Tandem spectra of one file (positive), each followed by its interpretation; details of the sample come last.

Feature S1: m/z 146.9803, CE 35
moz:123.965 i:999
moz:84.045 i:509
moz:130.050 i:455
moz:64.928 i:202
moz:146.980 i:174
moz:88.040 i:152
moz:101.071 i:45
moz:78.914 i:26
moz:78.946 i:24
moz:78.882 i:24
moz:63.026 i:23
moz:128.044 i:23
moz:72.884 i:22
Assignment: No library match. No formula scored well. The spectrum may be mixed. It comes off at 682 s.

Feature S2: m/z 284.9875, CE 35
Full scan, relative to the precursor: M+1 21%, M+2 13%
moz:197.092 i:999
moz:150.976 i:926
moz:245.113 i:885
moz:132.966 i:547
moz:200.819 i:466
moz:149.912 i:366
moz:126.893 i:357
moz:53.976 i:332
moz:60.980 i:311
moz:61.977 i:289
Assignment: Reads as inorganic or metal-containing ion. (p = 0.65). It comes off at 695 s.

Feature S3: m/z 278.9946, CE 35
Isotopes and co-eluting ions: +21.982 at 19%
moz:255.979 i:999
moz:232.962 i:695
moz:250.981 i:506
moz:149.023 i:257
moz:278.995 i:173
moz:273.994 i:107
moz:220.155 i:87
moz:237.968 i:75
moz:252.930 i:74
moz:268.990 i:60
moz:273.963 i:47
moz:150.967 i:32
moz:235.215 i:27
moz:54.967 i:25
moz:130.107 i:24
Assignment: Reads as inorganic or metal-containing ion. (p = 0.80). It comes off at 697 s.

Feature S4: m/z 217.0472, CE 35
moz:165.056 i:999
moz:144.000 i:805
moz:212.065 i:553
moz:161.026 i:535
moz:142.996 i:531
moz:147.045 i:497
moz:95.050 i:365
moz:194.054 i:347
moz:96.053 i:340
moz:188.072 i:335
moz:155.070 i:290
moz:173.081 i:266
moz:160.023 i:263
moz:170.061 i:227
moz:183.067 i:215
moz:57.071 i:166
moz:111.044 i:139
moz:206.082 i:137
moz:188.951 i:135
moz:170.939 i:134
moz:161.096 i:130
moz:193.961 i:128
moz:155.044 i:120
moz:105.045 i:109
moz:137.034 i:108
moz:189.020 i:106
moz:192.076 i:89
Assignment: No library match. No formula scored well. By mass alone: 111.044 C6H7O2+, 105.045 C6H5N2+, 95.050 C6H7O+. The spectrum may be mixed. It comes off at 721 s.

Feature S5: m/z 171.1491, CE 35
moz:125.107 i:999 annotation:C7H13N2+ (loss of C2H6O)
moz:171.149 i:397 annotation:precursor
moz:89.071 i:258 annotation:C3H9N2O+ (loss of C6H10)
moz:72.045 i:170 annotation:C3H6NO+ (loss of C6H13N)
moz:130.050 i:164
moz:84.045 i:119 annotation:C4H6NO+ (loss of C5H13N)
moz:83.086 i:43 annotation:C6H11+ (loss of C3H8N2O)
moz:154.086 i:34
moz:108.081 i:23
moz:148.943 i:22
moz:130.933 i:19
moz:126.092 i:15
moz:153.102 i:12
moz:55.055 i:11
Assignment: Likely formula C9H18N2O ([M+H]+, ion C9H19N2O+). (p = 0.80) The spectrum may be mixed. It comes off at 727 s.

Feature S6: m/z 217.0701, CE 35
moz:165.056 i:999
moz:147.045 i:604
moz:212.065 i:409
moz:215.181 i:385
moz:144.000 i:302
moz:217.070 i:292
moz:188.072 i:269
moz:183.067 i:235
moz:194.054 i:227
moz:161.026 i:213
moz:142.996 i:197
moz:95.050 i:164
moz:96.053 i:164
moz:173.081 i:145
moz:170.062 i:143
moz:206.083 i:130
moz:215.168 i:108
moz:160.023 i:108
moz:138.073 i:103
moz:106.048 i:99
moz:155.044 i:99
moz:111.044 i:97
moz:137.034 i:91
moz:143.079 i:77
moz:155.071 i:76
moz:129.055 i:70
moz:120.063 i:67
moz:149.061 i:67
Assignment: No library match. No formula scored well. By mass alone: 155.071 C8H11O3+, 129.055 C6H9O3+, 111.044 C6H7O2+, 95.050 C6H7O+. The spectrum may be mixed. It comes off at 729 s.

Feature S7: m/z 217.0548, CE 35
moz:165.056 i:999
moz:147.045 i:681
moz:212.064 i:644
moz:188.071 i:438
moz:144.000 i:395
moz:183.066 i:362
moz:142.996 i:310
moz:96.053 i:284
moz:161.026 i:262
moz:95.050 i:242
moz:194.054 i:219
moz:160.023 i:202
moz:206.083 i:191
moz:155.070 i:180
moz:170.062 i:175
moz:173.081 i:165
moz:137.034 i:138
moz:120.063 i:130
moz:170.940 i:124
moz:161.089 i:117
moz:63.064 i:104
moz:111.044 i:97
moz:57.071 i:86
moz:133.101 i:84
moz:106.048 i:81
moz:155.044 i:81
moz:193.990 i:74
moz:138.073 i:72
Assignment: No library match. No formula scored well. By mass alone: 111.044 C6H7O2+, 95.050 C6H7O+. The spectrum may be mixed. It comes off at 732 s.

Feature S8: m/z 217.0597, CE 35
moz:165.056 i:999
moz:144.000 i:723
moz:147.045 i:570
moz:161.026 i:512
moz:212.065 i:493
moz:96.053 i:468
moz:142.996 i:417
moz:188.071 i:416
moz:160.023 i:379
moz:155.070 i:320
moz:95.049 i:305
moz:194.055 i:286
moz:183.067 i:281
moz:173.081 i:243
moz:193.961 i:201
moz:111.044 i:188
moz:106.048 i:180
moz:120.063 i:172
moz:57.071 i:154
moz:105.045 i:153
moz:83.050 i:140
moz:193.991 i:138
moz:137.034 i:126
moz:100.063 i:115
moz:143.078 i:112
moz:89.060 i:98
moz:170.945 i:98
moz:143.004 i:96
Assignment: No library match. No formula scored well. By mass alone: 111.044 C6H7O2+, 105.045 C6H5N2+, 95.049 C6H7O+, 83.050 C5H7O+. It comes off at 743 s.

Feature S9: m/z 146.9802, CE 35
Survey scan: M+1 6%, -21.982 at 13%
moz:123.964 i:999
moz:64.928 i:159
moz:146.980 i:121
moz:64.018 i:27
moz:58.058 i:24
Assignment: Reads as inorganic or metal-containing ion. (p = 0.65). It comes off at 765 s.

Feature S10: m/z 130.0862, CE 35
moz:84.045 i:999 annotation:C4H6NO+ (loss of C2H6O)
moz:56.050 i:308 annotation:C3H6N+ (loss of C3H6O2)
moz:74.097 i:224 annotation:C4H12N+ (loss of C2O2)
moz:57.071 i:187 annotation:C4H9+ (loss of C2H3NO2)
moz:112.076 i:179 annotation:C6H10NO+ (loss of H2O)
moz:130.087 i:160 annotation:precursor
moz:109.987 i:111
moz:115.910 i:106
moz:57.005 i:89
Assignment: Likely formula C6H11NO2 ([M+H]+, ion C6H12NO2+). (p = 0.83) The spectrum may be mixed. It comes off at 766 s.

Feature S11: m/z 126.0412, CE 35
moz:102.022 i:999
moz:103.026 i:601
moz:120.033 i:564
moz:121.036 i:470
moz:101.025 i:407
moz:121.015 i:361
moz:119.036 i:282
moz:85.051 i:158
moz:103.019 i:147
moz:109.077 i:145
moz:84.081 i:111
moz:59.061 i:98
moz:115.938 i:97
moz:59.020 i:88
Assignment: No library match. No formula scored well. By mass alone: 59.061 C2H7N2+. It comes off at 786 s.

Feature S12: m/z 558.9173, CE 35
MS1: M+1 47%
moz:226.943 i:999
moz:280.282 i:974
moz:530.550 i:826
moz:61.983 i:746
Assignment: Reads as inorganic or metal-containing ion. (p = 0.65). It comes off at 789 s.

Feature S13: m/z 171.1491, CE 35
moz:125.107 i:999 annotation:C7H13N2+ (loss of C2H6O)
moz:171.149 i:570 annotation:precursor
moz:89.071 i:350 annotation:C3H9N2O+ (loss of C6H10)
moz:72.045 i:228 annotation:C3H6NO+ (loss of C6H13N)
moz:83.086 i:64 annotation:C6H11+ (loss of C3H8N2O)
moz:148.943 i:61
moz:130.933 i:37
moz:154.086 i:36
moz:166.954 i:28
moz:55.055 i:27
moz:108.081 i:25
moz:84.081 i:16
moz:142.086 i:15
moz:125.003 i:14
moz:153.102 i:12
moz:86.060 i:12
Assignment: Likely formula C9H18N2O ([M+H]+, ion C9H19N2O+). (p = 0.82) The spectrum may be mixed. It comes off at 797 s.

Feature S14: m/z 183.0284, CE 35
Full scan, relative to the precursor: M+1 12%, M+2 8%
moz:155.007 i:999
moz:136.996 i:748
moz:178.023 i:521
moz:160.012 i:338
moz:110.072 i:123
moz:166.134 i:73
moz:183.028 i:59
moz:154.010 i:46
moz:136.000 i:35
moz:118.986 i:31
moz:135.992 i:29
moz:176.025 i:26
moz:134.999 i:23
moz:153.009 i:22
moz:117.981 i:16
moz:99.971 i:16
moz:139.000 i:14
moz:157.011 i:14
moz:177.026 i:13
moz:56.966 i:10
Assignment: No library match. No formula scored well. It comes off at 822 s.

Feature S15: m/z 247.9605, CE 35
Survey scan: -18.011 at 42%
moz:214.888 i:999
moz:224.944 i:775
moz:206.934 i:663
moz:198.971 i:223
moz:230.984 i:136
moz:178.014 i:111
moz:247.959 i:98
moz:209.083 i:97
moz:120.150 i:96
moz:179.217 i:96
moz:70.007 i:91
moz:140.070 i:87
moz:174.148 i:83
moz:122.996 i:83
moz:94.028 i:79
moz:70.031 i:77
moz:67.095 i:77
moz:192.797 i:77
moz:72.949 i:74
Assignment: Reads as inorganic or metal-containing ion. This scan alone may not settle the call. (p = 0.78). It comes off at 853 s.

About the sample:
Mass spectrometer: Q Exactive
Sample metadata: material: marine particulate matter on filter; setting: Puget Sound seawater, 8 m depth, summer; method: HILIC positive mode DDA; time: 24 hours; treatment: 13C7,15N-labelled homarine; dose: 90 nM; latitude and longitude as deposited: 48.15 N, 123.01 W
Data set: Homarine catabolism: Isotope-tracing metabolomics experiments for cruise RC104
